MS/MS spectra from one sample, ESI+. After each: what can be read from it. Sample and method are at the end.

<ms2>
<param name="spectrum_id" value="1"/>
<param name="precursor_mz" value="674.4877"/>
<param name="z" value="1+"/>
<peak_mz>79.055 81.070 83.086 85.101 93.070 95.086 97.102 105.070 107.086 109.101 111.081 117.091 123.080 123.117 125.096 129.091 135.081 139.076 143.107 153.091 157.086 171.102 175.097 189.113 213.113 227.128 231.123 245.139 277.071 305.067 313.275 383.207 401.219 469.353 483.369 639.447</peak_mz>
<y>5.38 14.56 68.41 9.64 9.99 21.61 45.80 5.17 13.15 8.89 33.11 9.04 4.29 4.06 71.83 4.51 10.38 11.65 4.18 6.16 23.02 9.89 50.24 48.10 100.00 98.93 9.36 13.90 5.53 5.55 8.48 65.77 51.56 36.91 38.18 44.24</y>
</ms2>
Main product ions: 401.219 C20H33O8+, 227.128 C12H19O4+, 213.113 C11H17O4+, 189.113 C9H17O4+, 175.097 C8H15O4+, 83.086 C6H11+. Best ion formula, uncertain: C36H68NO10+. It comes off at 8.0 min.

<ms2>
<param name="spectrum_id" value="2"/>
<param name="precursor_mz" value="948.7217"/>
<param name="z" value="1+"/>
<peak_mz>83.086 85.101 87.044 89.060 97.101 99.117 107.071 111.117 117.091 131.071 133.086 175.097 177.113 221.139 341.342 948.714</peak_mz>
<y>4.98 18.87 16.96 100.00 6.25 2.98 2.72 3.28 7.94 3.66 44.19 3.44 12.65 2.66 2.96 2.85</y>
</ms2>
Main product ions: 133.086 C6H13O3+, 89.060 C4H9O2+, 85.101 C6H13+. C48H102NO16+; most likely C48H98O16 as [M+NH4]+. No structure assigned. Confidence 0.89. It comes off at 8.2 min.
Candidates for C48H98O16 [M+NH4]+, with the chance of each: 0.48 CCCCCCCCCCCCCCCCCCOCCOCCOCCOCCOCCOCCOCCOCCOCCOCCOCCOCCOCCOCCOCCO; 0.52 other

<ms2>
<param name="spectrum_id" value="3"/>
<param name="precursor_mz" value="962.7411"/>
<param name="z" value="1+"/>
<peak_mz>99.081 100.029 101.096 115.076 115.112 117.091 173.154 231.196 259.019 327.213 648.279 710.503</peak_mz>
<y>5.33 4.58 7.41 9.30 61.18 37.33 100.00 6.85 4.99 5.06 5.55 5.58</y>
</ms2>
Fragments: 173.154 C10H21O2+, 115.112 C7H15O+. Best ion formula, uncertain: C49H104NO16+. Confidence 0.50. It comes off at 8.0 min.
Candidates for C49H100O16 [M+NH4]+, with the chance of each: 0.13 CCCCOCC(C)OCC(C)OCC(C)OCC(C)OCC(C)OCC(C)OCC(C)OCC(C)OCC(C)OCC(C)OCC(C)OCC(C)OCC(C)OCC(C)OCC(C)O (in silico); 0.87 other

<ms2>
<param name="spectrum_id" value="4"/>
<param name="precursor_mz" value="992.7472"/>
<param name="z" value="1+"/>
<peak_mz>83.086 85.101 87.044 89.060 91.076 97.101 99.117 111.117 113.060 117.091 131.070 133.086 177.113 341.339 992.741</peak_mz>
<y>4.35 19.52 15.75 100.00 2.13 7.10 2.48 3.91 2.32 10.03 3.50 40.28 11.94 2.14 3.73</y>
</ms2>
Main product ions: 133.086 C6H13O3+, 89.060 C4H9O2+. Tentatively CCCCCCCCCCCCCCCCCCOCCOCCOCCOCCOCCOCCOCCOCCOCCOCCOCCOCCOCCOCCOCCOCCO or a related isomer (C50H102O17, [M+NH4]+). Confidence 0.53. It comes off at 8.2 min.
Candidates for C50H102O17 [M+NH4]+, with the chance of each: 0.53 CCCCCCCCCCCCCCCCCCOCCOCCOCCOCCOCCOCCOCCOCCOCCOCCOCCOCCOCCOCCOCCOCCO; 0.04 CC(C)CCCCCCCCCCCCCCCOCCOCCOCCOCCOCCOCCOCCOCCOCCOCCOCCOCCOCCOCCOCCOCCO; 0.43 other

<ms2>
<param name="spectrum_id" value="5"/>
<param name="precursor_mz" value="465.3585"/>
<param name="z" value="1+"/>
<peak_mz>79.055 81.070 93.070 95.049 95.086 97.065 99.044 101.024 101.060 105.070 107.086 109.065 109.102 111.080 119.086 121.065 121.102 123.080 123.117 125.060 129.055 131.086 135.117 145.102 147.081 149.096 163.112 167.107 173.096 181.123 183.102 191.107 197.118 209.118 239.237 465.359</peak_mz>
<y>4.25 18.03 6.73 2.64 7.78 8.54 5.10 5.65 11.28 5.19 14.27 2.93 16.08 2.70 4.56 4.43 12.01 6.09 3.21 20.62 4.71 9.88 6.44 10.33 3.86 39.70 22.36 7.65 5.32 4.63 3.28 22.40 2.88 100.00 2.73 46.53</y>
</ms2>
Ion formula C28H49O5+; adduct and structure open. This scan alone may not settle the call. Confidence 0.91. It comes off at 8.0 min.

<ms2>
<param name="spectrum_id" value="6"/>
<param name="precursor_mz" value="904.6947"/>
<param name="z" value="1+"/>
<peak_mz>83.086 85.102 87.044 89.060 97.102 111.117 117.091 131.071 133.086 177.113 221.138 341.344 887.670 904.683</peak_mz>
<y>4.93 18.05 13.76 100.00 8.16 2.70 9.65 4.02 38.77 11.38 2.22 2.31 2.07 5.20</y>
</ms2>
C46H98NO15+; most likely C46H94O15 as [M+NH4]+. No structure assigned. Likely class: Organooxygen compounds. Confidence 0.88. It comes off at 8.3 min.
Candidates for C46H94O15 [M+NH4]+, with the chance of each: 0.48 CCCCCCCCCCCCCCCCCCOCCOCCOCCOCCOCCOCCOCCOCCOCCOCCOCCOCCOCCOCCO; 0.52 other

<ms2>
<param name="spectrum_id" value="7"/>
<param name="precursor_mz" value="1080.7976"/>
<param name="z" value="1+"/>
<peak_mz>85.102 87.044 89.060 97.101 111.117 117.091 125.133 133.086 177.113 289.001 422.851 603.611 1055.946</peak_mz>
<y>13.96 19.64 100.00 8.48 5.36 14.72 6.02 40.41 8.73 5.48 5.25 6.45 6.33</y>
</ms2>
Tentatively CCCCCCCCCCCCCCCCCCOCCOCCOCCOCCOCCOCCOCCOCCOCCOCCOCCOCCOCCOCCOCCOCCOCCOCCO or a related isomer (C54H110O19, [M+NH4]+). Likely class: Organooxygen compounds. Confidence 0.52. It comes off at 8.2 min.
Candidates for C54H110O19 [M+NH4]+, with the chance of each: 0.45 CCCCCCCCCCCCCCCCCCOCCOCCOCCOCCOCCOCCOCCOCCOCCOCCOCCOCCOCCOCCOCCOCCOCCOCCO; 0.55 other

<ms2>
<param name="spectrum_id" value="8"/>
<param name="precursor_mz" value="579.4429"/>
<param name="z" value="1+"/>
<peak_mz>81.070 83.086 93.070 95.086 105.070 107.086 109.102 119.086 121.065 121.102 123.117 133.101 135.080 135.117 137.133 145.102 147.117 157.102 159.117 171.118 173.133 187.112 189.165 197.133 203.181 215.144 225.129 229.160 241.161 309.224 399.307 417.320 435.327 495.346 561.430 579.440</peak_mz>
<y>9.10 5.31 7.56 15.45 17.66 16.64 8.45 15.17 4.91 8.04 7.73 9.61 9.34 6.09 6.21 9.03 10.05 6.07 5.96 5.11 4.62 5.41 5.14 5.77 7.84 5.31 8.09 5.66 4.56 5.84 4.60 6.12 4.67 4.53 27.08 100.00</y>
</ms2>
Best ion formula, uncertain: C38H59O4+. This scan alone may not settle the call. Confidence 0.80. It comes off at 8.2 min.

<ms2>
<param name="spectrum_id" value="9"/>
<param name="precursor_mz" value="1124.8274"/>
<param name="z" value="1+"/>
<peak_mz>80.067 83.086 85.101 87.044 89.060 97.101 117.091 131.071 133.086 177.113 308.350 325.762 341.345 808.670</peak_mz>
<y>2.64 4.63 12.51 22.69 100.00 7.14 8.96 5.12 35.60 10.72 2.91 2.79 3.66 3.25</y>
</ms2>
Peaks explained: 133.086 C6H13O3+, 89.060 C4H9O2+. Tentatively CCCCCCCCCCCCCCCCCCOCCOCCOCCOCCOCCOCCOCCOCCOCCOCCOCCOCCOCCOCCOCCOCCOCCOCCOCCO or a related isomer (C56H114O20, [M+NH4]+). Confidence 0.51. It comes off at 8.2 min.
Candidates for C56H114O20 [M+NH4]+, with the chance of each: 0.41 CCCCCCCCCCCCCCCCCCOCCOCCOCCOCCOCCOCCOCCOCCOCCOCCOCCOCCOCCOCCOCCOCCOCCOCCOCCO; 0.59 other

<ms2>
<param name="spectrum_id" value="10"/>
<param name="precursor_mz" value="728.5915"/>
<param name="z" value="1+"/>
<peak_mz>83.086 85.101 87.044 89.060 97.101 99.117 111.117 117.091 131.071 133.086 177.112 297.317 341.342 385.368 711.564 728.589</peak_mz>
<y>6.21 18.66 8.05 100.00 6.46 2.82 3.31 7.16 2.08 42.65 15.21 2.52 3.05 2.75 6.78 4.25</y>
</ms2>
Peaks explained: 87.044 C4H7O2+, 85.101 C6H13+. Tentatively CCCCCCCCCCCCCCCCCCOCCOCCOCCOCCOCCOCCOCCOCCOCCOCCO or a related isomer (C38H78O11, [M+NH4]+). Likely class: Organooxygen compounds. Confidence 0.53. It comes off at 8.4 min.
Candidates for C38H78O11 [M+NH4]+, with the chance of each: 0.53 CCCCCCCCCCCCCCCCCCOCCOCCOCCOCCOCCOCCOCCOCCOCCOCCO; 0.47 other

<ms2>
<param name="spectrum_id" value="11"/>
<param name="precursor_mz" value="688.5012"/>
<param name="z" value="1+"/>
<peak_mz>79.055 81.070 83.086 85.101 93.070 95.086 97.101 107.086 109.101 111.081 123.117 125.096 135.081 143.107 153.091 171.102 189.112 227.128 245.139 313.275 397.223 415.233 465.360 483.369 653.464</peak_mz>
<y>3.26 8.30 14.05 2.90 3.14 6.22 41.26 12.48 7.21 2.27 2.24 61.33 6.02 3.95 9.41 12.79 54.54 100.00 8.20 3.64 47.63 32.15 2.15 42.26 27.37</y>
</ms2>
Precursor loses H2O + NH3 to 653.464. Fragment formulas: 483.369 C28H51O6+, 227.128 C12H19O4+, 189.112 C9H17O4+. Best ion formula, uncertain: C37H70NO10+. It comes off at 8.1 min.

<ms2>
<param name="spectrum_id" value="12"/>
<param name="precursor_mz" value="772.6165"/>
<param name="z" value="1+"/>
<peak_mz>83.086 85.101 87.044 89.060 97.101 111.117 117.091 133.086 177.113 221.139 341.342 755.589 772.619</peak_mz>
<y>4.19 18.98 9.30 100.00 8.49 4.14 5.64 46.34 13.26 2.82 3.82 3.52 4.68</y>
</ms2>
Fragments: 133.086 C6H13O3+, 89.060 C4H9O2+. [M+NH4]+ of C40H82O12; probably CCCCCCCCCCCCCCCCCCOCCOCCOCCOCCOCCOCCOCCOCCOCCOCCOCCO or a near isomer. Likely class: Organooxygen compounds. Confidence 0.71. It comes off at 8.3 min.
Candidates for C40H82O12 [M+NH4]+, with the chance of each: 0.71 CCCCCCCCCCCCCCCCCCOCCOCCOCCOCCOCCOCCOCCOCCOCCOCCOCCO; 0.29 other

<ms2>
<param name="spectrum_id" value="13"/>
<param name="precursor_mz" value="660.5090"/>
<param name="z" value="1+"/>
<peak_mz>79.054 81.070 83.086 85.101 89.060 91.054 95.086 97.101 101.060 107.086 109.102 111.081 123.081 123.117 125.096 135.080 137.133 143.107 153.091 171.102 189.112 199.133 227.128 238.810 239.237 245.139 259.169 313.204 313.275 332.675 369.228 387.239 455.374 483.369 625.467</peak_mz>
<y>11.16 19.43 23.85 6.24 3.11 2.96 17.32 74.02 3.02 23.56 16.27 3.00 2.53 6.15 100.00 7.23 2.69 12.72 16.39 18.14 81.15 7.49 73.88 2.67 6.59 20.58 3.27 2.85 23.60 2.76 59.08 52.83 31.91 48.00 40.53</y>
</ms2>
Best ion formula, uncertain: C36H70NO9+. It comes off at 8.2 min.

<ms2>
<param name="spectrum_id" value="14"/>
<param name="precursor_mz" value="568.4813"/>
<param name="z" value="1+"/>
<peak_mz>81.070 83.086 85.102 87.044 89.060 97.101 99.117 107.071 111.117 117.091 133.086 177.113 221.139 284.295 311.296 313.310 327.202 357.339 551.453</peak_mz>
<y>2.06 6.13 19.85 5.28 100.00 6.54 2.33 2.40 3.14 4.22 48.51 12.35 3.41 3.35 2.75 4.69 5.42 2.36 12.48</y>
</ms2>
Tentatively CCCCCCCCCCCCCCCCOCCOCCOCCOCCOCCOCCOCCO or a related isomer (C30H62O8, [M+NH4]+). Likely class: Organooxygen compounds. Confidence 0.70. It comes off at 7.9 min.
Candidates for C30H62O8 [M+NH4]+, with the chance of each: 0.70 CCCCCCCCCCCCCCCCOCCOCCOCCOCCOCCOCCOCCO; 0.30 other

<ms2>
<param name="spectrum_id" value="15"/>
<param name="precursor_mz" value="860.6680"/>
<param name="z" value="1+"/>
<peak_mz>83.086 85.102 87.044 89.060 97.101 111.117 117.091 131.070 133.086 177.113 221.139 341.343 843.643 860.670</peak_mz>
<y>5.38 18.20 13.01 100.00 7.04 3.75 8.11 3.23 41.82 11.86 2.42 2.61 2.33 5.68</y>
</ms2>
Assigned ions: 133.086 C6H13O3+, 89.060 C4H9O2+, 85.102 C6H13+. Tentatively CCCCCCCCCCCCCCCCCCOCCOCCOCCOCCOCCOCCOCCOCCOCCOCCOCCOCCOCCO or a related isomer (C44H90O14, [M+NH4]+). Likely class: Organooxygen compounds. Confidence 0.60. It comes off at 8.3 min.
Candidates for C44H90O14 [M+NH4]+, with the chance of each: 0.60 CCCCCCCCCCCCCCCCCCOCCOCCOCCOCCOCCOCCOCCOCCOCCOCCOCCOCCOCCO; 0.40 other

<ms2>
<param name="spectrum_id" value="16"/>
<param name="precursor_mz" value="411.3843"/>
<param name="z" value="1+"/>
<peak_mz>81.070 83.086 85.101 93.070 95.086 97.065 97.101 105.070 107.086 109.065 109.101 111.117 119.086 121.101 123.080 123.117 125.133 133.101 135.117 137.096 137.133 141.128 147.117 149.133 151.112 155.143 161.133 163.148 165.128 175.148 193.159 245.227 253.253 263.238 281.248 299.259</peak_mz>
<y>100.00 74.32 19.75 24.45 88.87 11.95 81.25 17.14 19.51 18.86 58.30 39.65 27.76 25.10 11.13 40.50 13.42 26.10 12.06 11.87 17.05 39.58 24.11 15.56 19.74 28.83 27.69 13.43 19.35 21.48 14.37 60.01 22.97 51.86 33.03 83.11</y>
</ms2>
C26H51O3+; most likely C26H50O3 as [M+H]+. No structure assigned. This scan alone may not settle the call. Confidence 0.73. It comes off at 8.2 min.

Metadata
Species named by the depositors: Homo sapiens
Acquired on: Q Exactive
Study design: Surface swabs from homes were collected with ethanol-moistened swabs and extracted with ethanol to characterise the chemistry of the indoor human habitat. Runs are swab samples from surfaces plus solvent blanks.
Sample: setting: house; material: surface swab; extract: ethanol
Dataset: Homechem LCMS data
Accession: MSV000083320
